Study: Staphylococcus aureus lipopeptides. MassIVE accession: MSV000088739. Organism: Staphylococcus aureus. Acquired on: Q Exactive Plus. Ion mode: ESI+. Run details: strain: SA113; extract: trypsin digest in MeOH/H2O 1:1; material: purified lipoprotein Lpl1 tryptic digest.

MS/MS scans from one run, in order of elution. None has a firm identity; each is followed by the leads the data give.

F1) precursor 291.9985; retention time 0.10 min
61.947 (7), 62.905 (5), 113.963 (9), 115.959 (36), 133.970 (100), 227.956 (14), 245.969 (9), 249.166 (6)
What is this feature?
Likely inorganic or metal-containing ion.

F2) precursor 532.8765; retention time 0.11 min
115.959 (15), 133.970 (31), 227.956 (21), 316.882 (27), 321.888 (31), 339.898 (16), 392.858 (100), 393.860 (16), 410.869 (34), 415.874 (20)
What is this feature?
Likely inorganic or metal-containing ion.

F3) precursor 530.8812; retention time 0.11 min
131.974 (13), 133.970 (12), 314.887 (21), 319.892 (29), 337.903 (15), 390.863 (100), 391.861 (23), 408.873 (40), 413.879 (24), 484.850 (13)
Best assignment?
Likely inorganic or metal-containing ion.

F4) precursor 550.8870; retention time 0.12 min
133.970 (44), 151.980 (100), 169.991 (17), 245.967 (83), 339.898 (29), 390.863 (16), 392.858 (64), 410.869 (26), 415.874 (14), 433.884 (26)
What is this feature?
Likely inorganic or metal-containing ion.

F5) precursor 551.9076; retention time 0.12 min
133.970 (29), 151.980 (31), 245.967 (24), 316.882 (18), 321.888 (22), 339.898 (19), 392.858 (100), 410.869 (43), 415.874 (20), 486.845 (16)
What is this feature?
Likely inorganic or metal-containing ion.

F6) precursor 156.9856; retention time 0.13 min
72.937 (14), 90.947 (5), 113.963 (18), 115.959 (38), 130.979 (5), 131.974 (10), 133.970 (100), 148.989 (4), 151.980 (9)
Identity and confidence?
Likely inorganic or metal-containing ion.

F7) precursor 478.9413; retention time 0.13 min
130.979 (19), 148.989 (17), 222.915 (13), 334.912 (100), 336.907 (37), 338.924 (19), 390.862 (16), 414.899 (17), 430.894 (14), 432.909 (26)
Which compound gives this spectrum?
Likely inorganic or metal-containing ion.

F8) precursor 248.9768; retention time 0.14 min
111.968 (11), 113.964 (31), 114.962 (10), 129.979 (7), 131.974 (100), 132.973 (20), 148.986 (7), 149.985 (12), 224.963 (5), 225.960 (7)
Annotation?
Likely inorganic or metal-containing ion.
